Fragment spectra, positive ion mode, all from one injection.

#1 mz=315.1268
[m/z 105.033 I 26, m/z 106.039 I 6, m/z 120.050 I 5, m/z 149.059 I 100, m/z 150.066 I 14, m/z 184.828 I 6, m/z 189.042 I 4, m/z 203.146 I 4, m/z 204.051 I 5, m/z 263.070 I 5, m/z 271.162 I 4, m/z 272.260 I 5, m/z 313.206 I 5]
Fragments: 263.070 C17H11O3+, 149.059 C9H9O2+, 105.033 C7H5O+. Likely Diethylene glycol dibenzoate, O=C(OCCOCCOC(=O)c1ccccc1)c1ccccc1 (C18H18O5, [M+H]+). Retention 0.8 min.
Chance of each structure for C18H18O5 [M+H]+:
Diethylene glycol dibenzoate, O=C(OCCOCCOC(=O)c1ccccc1)c1ccccc1, p=0.87
none of these, p=0.13

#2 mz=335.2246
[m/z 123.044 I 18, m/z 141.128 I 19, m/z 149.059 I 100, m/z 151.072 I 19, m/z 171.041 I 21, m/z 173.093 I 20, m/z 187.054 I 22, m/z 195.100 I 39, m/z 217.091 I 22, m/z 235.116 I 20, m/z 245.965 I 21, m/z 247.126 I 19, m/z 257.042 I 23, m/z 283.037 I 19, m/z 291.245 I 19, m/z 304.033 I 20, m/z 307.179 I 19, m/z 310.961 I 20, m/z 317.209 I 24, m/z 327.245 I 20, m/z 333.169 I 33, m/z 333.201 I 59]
Ion formula probably C20H31O4+. A better scan would help confirm this. Retention 5.3 min.

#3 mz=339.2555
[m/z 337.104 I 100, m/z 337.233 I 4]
Ion formula probably C20H35O4+. May be an in-source fragment. Much of the strong signal is not assigned to this ion. Retention 5.5 min.

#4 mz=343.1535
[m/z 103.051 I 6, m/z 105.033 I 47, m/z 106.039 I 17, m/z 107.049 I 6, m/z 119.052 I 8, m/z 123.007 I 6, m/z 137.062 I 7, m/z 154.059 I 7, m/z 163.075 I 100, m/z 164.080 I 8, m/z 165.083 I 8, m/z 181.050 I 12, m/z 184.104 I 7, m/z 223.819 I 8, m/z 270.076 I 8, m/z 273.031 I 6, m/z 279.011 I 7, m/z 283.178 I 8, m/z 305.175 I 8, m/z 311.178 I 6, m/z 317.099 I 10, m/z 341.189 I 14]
Fragments: 181.050 C9H9O4+, 163.075 C10H11O2+, 105.033 C7H5O+. Likely Di(propylene glycol) dibenzoate, CC(COCC(C)OC(=O)c1ccccc1)OC(=O)c1ccccc1 or a close isomer (C20H22O5, [M+H]+). Retention 2.5 min.
Chance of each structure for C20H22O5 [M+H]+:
Di(propylene glycol) dibenzoate, CC(COCC(C)OC(=O)c1ccccc1)OC(=O)c1ccccc1, p=0.43
3-(3-benzoyloxypropoxy)propyl benzoate, O=C(OCCCOCCCOC(=O)c1ccccc1)c1ccccc1, p=0.08
2-(2-benzoyloxypropoxy)propyl benzoate, CC(COC(=O)c1ccccc1)OCC(C)OC(=O)c1ccccc1, p=0.07
none of these, p=0.42

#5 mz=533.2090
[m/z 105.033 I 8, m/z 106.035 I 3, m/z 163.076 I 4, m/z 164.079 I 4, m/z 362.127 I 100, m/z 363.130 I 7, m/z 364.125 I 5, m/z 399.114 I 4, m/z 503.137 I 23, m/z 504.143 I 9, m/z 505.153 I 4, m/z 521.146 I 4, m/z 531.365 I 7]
Likely C#CCN(Cc1cc2c(=O)[nH]c(C)nc2cc1C)c1ccc(C(=O)NC(CCc2nn[nH]n2)C(=O)O)c(F)c1 (C26H25FN8O4, [M+H]+). Retention 5.9 min.
Chance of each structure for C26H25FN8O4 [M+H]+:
C#CCN(Cc1cc2c(=O)[nH]c(C)nc2cc1C)c1ccc(C(=O)NC(CCc2nn[nH]n2)C(=O)O)c(F)c1, p=0.79
none of these, p=0.21

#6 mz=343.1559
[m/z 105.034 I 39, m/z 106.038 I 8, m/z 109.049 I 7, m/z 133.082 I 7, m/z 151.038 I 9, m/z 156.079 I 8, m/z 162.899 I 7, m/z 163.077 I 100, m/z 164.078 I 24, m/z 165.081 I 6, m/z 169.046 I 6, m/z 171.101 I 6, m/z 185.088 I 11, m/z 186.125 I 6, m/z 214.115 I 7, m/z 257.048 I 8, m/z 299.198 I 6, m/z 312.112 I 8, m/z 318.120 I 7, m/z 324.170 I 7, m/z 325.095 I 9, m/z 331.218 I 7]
Assigned ions: 171.101 C9H15O3+, 151.038 C8H7O3+, 109.049 C3H9O4+, 105.034 C7H5O+. Ion formula probably C20H23O5+. Much of the strong signal is not assigned to this ion. Retention 2.2 min.

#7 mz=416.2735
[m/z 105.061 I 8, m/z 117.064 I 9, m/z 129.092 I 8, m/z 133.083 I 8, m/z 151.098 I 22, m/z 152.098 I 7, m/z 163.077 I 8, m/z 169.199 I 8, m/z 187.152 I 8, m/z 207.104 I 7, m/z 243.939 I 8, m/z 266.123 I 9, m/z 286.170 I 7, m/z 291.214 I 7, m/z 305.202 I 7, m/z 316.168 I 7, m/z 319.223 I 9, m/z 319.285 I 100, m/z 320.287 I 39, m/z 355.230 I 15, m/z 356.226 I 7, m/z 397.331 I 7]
Ion formula probably C23H39NNaO4+. Another ion of the same compound would help confirm this. Retention 6.3 min.

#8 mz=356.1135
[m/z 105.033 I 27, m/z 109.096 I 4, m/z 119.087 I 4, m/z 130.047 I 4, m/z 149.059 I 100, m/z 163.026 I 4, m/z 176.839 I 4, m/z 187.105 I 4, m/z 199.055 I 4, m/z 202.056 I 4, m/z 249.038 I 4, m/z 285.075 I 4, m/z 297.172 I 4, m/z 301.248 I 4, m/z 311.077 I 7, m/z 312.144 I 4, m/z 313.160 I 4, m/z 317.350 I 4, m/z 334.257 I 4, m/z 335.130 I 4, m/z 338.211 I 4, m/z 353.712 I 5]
Ion formula probably C19H18NO6+. Retention 5.4 min.

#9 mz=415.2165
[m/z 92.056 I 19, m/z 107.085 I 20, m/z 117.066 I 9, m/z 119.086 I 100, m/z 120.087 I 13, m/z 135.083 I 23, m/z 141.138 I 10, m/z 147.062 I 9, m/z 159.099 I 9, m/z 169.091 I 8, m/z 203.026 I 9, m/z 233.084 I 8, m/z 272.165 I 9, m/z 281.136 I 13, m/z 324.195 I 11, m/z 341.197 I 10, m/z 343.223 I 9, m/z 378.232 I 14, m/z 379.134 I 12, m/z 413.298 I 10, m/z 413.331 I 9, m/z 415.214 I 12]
Ion formula probably C22H28FN4O3+. A better scan would help confirm this. Retention 5.0 min.

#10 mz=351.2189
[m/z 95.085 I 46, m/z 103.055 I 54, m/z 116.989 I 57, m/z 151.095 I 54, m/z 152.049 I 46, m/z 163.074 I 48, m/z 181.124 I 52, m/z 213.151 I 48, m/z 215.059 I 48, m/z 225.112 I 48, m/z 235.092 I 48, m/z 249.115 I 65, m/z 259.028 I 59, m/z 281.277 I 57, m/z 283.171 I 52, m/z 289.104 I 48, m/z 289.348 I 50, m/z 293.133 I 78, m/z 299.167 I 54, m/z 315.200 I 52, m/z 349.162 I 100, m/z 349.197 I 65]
Ion formula probably C20H31O5+. A better scan would help confirm this. Retention 3.3 min.

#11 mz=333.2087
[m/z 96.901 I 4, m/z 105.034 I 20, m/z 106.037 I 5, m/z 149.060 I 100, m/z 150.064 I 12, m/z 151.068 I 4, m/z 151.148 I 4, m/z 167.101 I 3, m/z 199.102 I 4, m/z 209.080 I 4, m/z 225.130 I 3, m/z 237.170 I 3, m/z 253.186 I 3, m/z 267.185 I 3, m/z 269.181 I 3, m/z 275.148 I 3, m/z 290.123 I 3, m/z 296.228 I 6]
Ion formula probably C20H29O4+. A better scan would help confirm this. Retention 5.6 min.

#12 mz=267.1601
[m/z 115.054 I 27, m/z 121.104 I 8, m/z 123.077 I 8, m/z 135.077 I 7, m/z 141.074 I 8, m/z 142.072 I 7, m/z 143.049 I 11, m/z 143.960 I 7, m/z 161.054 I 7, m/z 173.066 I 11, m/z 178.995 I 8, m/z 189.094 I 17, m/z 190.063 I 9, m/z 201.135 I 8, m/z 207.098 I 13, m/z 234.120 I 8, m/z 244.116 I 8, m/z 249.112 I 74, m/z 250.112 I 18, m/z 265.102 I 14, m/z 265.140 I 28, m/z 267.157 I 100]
Ion formula probably C15H23O4+. A better scan would help confirm this. Much of the strong signal is not assigned to this ion. Retention 2.6 min.

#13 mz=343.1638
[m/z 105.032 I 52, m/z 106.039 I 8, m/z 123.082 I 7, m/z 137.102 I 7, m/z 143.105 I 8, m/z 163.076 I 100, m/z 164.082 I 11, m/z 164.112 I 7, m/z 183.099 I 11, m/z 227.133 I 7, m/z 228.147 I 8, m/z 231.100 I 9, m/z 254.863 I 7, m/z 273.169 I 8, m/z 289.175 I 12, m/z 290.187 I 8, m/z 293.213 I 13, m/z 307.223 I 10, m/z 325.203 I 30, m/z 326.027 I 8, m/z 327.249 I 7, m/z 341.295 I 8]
Ion formula probably C19H23N2O4+. A better scan would help confirm this. Retention 5.3 min.

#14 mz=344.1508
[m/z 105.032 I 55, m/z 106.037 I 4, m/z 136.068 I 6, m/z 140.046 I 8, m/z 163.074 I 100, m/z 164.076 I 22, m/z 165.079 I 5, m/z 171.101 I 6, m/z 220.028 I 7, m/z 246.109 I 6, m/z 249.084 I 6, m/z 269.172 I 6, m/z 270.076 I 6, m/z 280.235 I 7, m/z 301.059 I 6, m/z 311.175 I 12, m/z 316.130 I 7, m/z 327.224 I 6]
Ion formula probably C19H22NO5+. A better scan would help confirm this. Retention 1.1 min.

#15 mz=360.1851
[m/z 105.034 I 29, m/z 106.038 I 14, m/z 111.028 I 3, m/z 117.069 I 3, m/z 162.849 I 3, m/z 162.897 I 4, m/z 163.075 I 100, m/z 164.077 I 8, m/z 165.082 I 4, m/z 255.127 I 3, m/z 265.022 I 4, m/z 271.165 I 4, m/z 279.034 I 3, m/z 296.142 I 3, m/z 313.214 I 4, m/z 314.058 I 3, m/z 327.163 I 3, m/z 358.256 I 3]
Assigned ions: 163.075 C10H11O2+, 105.034 C7H5O+. Likely Di(propylene glycol) dibenzoate, CC(COCC(C)OC(=O)c1ccccc1)OC(=O)c1ccccc1 or a close isomer (C20H22O5, [M+NH4]+). Class: Benzene and substituted derivatives. Retention 0.9 min.
Chance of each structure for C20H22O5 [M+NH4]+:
Di(propylene glycol) dibenzoate, CC(COCC(C)OC(=O)c1ccccc1)OC(=O)c1ccccc1, p=0.30
2-(2-benzoyloxypropoxy)propyl benzoate, CC(COC(=O)c1ccccc1)OCC(C)OC(=O)c1ccccc1, p=0.14
2-(1-benzoyloxypropan-2-yloxy)propyl benzoate, CC(COC(=O)c1ccccc1)OC(C)COC(=O)c1ccccc1, p=0.06
3-(3-benzoyloxypropoxy)propyl benzoate, O=C(OCCCOCCCOC(=O)c1ccccc1)c1ccccc1, p=0.04
none of these, p=0.46

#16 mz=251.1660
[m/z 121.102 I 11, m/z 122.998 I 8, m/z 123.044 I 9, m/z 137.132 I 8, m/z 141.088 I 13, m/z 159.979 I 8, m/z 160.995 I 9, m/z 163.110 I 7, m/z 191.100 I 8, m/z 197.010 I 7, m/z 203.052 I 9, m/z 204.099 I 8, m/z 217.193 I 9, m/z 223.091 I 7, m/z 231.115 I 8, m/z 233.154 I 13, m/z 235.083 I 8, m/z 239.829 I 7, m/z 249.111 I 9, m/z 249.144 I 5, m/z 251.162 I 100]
Losses from the precursor: H2O to 233.154. Ion formula probably C15H23O3+. A better scan would help confirm this. Retention 3.8 min.

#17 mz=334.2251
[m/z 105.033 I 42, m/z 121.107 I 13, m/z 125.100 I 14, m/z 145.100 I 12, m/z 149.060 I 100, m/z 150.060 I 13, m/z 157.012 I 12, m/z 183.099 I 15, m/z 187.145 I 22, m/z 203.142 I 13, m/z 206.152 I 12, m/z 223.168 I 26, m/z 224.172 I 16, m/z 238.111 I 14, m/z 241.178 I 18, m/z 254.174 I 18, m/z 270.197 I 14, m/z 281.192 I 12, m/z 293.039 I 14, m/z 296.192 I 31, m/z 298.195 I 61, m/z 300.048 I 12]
Ion formula probably C16H32NO6+. A better scan would help confirm this. Retention 2.7 min.

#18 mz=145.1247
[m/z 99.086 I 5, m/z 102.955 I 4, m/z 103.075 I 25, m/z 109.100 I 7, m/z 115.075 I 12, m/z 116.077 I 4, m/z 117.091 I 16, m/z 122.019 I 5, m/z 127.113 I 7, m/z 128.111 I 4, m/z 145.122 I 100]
Losses from the precursor: H2O to 127.113. Fragments: 117.091 C6H13O2+, 115.075 C6H11O2+, 103.075 C5H11O2+. C8H17O2+; most likely C8H16O2 as [M+H]+. No structure assigned. Retention 4.3 min.
Chance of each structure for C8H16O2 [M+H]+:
Methyl heptanoate, CCCCCCC(=O)OC, p=0.30
ethyl hexanoate, CCCCCC(=O)OCC, p=0.05
none of these, p=0.65

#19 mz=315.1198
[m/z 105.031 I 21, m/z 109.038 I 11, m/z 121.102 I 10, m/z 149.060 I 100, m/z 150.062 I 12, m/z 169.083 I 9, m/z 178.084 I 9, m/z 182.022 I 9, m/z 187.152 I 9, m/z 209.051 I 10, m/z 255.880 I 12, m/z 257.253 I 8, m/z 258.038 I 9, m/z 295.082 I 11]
Likely Diethylene glycol dibenzoate, O=C(OCCOCCOC(=O)c1ccccc1)c1ccccc1 (C18H18O5, [M+H]+). A better scan would help confirm this. Retention 1.4 min.
Chance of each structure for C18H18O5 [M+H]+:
Diethylene glycol dibenzoate, O=C(OCCOCCOC(=O)c1ccccc1)c1ccccc1, p=0.83
none of these, p=0.17

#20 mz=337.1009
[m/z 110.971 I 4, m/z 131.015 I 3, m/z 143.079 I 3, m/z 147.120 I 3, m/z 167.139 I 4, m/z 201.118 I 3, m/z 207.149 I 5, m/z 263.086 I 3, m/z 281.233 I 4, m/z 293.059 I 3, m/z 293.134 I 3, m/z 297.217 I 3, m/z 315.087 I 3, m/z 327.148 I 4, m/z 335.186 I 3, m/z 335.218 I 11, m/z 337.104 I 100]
Ion formula probably C18H18NaO5+. Another ion of the same compound would help confirm this. Retention 5.0 min.

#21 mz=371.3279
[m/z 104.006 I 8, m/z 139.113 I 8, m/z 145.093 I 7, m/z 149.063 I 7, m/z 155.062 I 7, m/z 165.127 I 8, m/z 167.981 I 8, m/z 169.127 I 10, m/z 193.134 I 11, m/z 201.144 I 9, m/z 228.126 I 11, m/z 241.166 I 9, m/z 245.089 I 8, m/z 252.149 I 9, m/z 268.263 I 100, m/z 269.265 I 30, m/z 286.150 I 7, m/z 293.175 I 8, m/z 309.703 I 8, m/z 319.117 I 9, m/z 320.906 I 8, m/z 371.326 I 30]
Ion formula probably C21H43N2O3+. A better scan would help confirm this. Retention 5.2 min.

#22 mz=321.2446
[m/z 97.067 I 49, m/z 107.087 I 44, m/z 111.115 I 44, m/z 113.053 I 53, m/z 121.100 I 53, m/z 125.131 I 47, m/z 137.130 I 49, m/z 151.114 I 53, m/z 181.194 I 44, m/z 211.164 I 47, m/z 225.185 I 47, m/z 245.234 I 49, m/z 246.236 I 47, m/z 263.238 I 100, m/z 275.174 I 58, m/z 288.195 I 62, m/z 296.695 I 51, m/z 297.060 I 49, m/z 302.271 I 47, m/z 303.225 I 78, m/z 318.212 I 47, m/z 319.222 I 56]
Ion formula probably C20H33O3+. A better scan would help confirm this. Retention 6.2 min.

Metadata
Organism or sample type: Homo sapiens
Mass spectrometer: maXis
Preparation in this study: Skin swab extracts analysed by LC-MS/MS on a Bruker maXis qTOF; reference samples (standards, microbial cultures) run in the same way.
Material: skin swab
Study: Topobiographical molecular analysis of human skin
